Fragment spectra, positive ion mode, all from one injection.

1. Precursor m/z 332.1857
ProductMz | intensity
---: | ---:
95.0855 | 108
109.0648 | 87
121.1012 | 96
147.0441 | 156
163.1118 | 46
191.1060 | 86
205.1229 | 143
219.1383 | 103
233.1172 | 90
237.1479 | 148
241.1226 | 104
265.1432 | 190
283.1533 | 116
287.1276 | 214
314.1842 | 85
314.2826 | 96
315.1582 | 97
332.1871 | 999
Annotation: Tentative composition C19H26NO4+. Estimated probability 0.81. RT = 501 s.
Peak formulas, by exact mass: 332.1871 C19H26NO4+ precursor; 315.1582 C19H23O4+; 287.1276 C17H19O4+; 265.1432 C15H21O4+; 241.1226 C16H17O2+; 237.1479 C14H21O3+; 233.1172 C14H17O3+; 219.1383 C14H19O2+; 205.1229 C13H17O2+; 191.1060 C12H15O2+; 163.1118 C11H15O+; 147.0441 C9H7O2+; 121.1012 C9H13+; 109.0648 C7H9O+; 95.0855 C7H11+

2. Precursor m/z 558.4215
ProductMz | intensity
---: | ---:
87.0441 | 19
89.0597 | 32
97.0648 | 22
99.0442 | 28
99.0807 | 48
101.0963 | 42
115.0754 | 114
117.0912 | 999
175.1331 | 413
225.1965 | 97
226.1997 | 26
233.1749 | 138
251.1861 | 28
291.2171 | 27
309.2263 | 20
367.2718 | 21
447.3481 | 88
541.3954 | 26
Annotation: Tentatively PPG (9), CC(O)COC(C)COC(C)COC(C)COC(C)COC(C)COC(C)COC(C)COC(C)CO (C27H56O10, [M+NH4]+). Estimated probability 0.67. RT = 508 s.
Peak formulas, by exact mass: 233.1749 C12H25O4+; 175.1331 C9H19O3+; 117.0912 C6H13O2+; 115.0754 C6H11O2+; 101.0963 C6H13O+; 99.0807 C6H11O+
Chance of each structure for C27H56O10 [M+NH4]+: PPG (9), CC(O)COC(C)COC(C)COC(C)COC(C)COC(C)COC(C)COC(C)COC(C)CO (0.67); something else (0.33)

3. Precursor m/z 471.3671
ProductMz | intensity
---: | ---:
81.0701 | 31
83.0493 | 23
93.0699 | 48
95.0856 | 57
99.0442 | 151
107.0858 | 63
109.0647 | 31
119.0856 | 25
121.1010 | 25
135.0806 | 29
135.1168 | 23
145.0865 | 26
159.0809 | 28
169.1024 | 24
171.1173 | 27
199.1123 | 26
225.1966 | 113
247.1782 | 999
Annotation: Fragments with one fitting formula: 107.0858 C8H11+, 99.0442 C5H7O2+, 95.0856 C7H11+. RT = 510 s

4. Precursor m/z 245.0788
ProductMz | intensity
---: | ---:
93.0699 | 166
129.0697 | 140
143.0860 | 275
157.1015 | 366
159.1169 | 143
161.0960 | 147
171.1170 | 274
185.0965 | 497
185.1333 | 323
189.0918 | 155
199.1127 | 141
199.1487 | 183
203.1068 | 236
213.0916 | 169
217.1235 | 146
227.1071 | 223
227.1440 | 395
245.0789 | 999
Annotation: Tentative composition C12H14NaO4+. RT = 537 s

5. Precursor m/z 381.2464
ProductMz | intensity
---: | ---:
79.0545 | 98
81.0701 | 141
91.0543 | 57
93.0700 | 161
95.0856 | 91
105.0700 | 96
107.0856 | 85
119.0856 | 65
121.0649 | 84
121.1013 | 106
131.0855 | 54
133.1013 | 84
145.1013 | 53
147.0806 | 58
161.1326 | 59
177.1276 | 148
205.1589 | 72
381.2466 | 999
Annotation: Ranked ion formulas (unconfirmed): C22H37O3S+ (100% of fragment height). If C22H37O3S+: peaks explained: 205.1589 C14H21O+, 177.1276 C12H17O+, 161.1326 C12H17+, 147.0806 C10H11O+, 145.1013 C11H13+, 133.1013 C10H13+, 131.0855 C10H11+, 121.1013 C9H13+, 121.0649 C8H9O+, 119.0856 C9H11+, 107.0856 C8H11+, 105.0700 C8H9+, 95.0856 C7H11+, 93.0700 C7H9+, 91.0543 C7H7+, 81.0701 C6H9+, 79.0545 C6H7+. RT = 489 s

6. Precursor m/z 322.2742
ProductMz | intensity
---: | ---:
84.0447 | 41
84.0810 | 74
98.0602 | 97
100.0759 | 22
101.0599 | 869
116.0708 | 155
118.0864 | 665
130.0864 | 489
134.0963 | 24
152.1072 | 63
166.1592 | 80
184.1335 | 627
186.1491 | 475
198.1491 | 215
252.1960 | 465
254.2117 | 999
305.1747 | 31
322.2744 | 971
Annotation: Likely formula C20H35NO2 ([M+H]+, ion C20H36NO2+). Estimated probability 0.89. RT = 479 s.
Peak formulas, by exact mass: 322.2744 C20H36NO2+ precursor; 254.2117 C15H28NO2+; 252.1960 C15H26NO2+; 198.1491 C11H20NO2+; 186.1491 C10H20NO2+; 184.1335 C10H18NO2+; 166.1592 C11H20N+; 152.1072 C9H14NO+; 130.0864 C6H12NO2+; 118.0864 C5H12NO2+; 116.0708 C5H10NO2+; 101.0599 C5H9O2+; 98.0602 C5H8NO+; 84.0810 C5H10N+; 84.0447 C4H6NO+

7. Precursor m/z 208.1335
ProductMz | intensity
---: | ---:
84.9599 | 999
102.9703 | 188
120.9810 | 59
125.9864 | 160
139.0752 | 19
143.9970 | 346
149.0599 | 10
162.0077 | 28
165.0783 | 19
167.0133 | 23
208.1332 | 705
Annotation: Tentative composition C12H18NO2+. Some main peaks are unassigned, so the spectrum may be mixed. RT = 487 s

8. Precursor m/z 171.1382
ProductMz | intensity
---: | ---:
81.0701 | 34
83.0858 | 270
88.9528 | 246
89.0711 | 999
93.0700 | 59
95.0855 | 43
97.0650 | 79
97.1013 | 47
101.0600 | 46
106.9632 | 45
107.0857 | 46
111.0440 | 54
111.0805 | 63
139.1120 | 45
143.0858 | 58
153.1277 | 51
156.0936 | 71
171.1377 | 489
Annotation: Likely formula C10H18O2 ([M+H]+, ion C10H19O2+). RT = 521 s

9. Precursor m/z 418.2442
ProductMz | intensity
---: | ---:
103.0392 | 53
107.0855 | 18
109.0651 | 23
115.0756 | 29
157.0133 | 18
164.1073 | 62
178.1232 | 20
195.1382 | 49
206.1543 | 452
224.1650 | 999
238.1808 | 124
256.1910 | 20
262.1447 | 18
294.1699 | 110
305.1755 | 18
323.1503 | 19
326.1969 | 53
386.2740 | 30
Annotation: Tentative composition C20H36NO8+. Estimated probability 0.74. RT = 473 s.
Peak formulas, by exact mass: 326.1969 C17H28NO5+; 238.1808 C14H24NO2+; 224.1650 C13H22NO2+; 206.1543 C13H20NO+; 195.1382 C12H19O2+; 164.1073 C10H14NO+; 103.0392 C4H7O3+

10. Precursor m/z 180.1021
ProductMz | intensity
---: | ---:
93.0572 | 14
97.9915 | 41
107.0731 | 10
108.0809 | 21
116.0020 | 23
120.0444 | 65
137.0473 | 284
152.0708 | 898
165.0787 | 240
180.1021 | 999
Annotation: Tentatively ethyl 4-(methylamino)benzoate, CCOC(=O)c1ccc(NC)cc1 (C10H13NO2, [M+H]+). Estimated probability 0.54. RT = 487 s.
Peak formulas, by exact mass: 180.1021 C10H14NO2+ precursor; 165.0787 C9H11NO2+•; 152.0708 C8H10NO2+; 137.0473 C7H7NO2+•; 120.0444 C7H6NO+
Chance of each structure for C10H13NO2 [M+H]+: ethyl 4-(methylamino)benzoate, CCOC(=O)c1ccc(NC)cc1 (0.54); something else (0.46)

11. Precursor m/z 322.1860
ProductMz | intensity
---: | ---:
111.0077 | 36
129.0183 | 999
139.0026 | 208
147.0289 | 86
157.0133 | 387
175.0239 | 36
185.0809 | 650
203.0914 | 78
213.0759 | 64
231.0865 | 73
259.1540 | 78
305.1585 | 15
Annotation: [M+NH4]+ of C14H24O7; a weak lead is 1,3-Dibutyl citrate, CCCCOC(=O)CC(O)(CC(=O)OCCCC)C(=O)O or something close to it. Estimated probability 0.51. RT = 514 s.
Peak formulas, by exact mass: 259.1540 C13H23O5+; 203.0914 C9H15O5+; 157.0133 C6H5O5+; 147.0289 C5H7O5+; 129.0183 C5H5O4+
Chance of each structure for C14H24O7 [M+NH4]+: 1,3-Dibutyl citrate, CCCCOC(=O)CC(O)(CC(=O)OCCCC)C(=O)O (0.28); 5-butoxy-3-butoxycarbonyl-3-hydroxy-5-oxopentanoic acid, CCCCOC(=O)CC(O)(CC(=O)O)C(=O)OCCCC (0.09); something else (0.63)

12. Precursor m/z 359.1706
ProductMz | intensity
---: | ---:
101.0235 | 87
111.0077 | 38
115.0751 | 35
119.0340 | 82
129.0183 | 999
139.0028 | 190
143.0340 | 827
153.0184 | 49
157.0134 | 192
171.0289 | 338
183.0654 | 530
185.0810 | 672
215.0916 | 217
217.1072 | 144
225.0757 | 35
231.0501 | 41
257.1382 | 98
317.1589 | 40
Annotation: Likely formula C17H26O8 ([M+H]+, ion C17H27O8+). Likely class: Carboxylic acids and derivatives. Estimated probability 0.85. RT = 512 s.
Peak formulas, by exact mass: 317.1589 C15H25O7+; 257.1382 C13H21O5+; 231.0501 C9H11O7+; 217.1072 C10H17O5+; 215.0916 C10H15O5+; 185.0810 C9H13O4+; 183.0654 C9H11O4+; 171.0289 C7H7O5+; 157.0134 C6H5O5+; 153.0184 C7H5O4+; 143.0340 C6H7O4+; 129.0183 C5H5O4+; 119.0340 C4H7O4+; 101.0235 C4H5O3+

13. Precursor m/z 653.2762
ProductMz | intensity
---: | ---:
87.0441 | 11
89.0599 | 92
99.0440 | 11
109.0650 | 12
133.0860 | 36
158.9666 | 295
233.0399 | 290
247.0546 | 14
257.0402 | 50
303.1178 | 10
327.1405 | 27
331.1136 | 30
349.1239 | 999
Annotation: Ranked ion formulas (unconfirmed): C29H50O12PS+ (100% of fragment height). If right, neutral C29H49O12PS, [M+H]+. If C29H50O12PS+: fragment formulas: 257.0402 C11H14O3PS+, 233.0399 C9H14O3PS+, 89.0599 C4H9O2+. RT = 515 s

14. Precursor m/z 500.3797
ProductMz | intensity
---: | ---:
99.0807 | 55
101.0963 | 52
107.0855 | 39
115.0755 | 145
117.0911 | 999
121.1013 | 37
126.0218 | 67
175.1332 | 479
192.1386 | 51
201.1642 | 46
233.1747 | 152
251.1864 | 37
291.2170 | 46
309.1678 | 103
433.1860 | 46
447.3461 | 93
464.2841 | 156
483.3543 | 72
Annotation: [M+NH4]+ of C24H50O9; probably PPG (8), CC(O)COC(C)COC(C)COC(C)COC(C)COC(C)COC(C)COC(C)CO or a near isomer. Likely class: Organooxygen compounds. Estimated probability 0.80. RT = 469 s.
Peak formulas, by exact mass: 483.3543 C24H51O9+; 233.1747 C12H25O4+; 201.1642 C15H21+; 192.1386 C12H18NO+; 175.1332 C9H19O3+; 117.0911 C6H13O2+; 115.0755 C6H11O2+; 101.0963 C6H13O+; 99.0807 C6H11O+
Chance of each structure for C24H50O9 [M+NH4]+: PPG (8), CC(O)COC(C)COC(C)COC(C)COC(C)COC(C)COC(C)COC(C)CO (0.20); something else (0.80)

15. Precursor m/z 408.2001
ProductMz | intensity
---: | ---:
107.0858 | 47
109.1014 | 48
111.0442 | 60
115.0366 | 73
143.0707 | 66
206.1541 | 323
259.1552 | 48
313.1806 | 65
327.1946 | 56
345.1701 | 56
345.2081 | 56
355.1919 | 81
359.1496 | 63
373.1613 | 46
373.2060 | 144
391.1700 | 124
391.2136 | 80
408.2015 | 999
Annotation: Likely formula C19H31NO7 ([M+Na]+, ion C19H31NNaO7+). Another ion of the same compound would help confirm this. Estimated probability 0.83. RT = 478 s.
Peak formulas, by exact mass: 408.2015 C19H31NNaO7+ precursor; 259.1552 C13H23O5+; 206.1541 C13H20NO+; 143.0707 C7H11O3+; 115.0366 C3H8NaO3+; 111.0442 C6H7O2+; 109.1014 C8H13+; 107.0858 C8H11+

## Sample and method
Source given for the study: Coral reef
Study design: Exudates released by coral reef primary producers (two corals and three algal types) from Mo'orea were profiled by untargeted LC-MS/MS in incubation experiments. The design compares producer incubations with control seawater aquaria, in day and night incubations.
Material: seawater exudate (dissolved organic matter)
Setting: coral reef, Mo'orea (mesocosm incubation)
Title: IIN - Coral Reef Metabolites Moorea
Accession: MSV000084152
